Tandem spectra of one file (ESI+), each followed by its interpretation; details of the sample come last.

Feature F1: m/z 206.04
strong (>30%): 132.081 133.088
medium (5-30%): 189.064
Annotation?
Reads as inorganic or metal-containing ion. A better scan would help confirm this. It comes off at 2.2 min.

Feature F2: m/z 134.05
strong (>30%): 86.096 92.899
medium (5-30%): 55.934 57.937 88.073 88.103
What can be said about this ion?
Reads as inorganic or metal-containing ion. A better scan would help confirm this. It comes off at 2.2 min.

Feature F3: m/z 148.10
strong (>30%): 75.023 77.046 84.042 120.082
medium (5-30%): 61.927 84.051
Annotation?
Reads as inorganic or metal-containing ion. A better scan would help confirm this. It comes off at 2.2 min.

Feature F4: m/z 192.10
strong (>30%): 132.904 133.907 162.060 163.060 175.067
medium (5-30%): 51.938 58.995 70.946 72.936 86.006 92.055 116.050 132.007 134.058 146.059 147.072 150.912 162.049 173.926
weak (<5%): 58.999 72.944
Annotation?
Reads as inorganic or metal-containing ion. A better scan would help confirm this. It comes off at 2.2 min.

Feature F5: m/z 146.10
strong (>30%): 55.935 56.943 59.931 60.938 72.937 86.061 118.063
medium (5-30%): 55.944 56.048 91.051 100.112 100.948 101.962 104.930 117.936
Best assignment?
Reads as inorganic or metal-containing ion. It comes off at 2.2 min.

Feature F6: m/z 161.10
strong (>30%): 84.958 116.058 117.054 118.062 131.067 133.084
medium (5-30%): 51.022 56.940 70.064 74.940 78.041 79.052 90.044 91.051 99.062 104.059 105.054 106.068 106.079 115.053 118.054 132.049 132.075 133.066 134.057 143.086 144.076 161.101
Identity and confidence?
Reads as inorganic or metal-containing ion. A better scan would help confirm this. It comes off at 2.2 min.

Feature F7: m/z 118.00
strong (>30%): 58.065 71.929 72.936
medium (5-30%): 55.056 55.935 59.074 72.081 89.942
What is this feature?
Reads as inorganic or metal-containing ion. It comes off at 2.2 min.

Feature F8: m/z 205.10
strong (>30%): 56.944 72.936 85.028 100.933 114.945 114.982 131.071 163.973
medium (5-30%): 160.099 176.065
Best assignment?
Reads as inorganic or metal-containing ion. A better scan would help confirm this. It comes off at 2.2 min.

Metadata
Source: Mus musculus
Acquired on: ABI Sciex 5600 TripleTOF
Preparation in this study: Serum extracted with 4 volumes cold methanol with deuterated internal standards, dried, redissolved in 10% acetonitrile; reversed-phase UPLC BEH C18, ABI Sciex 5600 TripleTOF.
Genotype: wild type
Treatment: none (chow diet)
Material: serum
Sample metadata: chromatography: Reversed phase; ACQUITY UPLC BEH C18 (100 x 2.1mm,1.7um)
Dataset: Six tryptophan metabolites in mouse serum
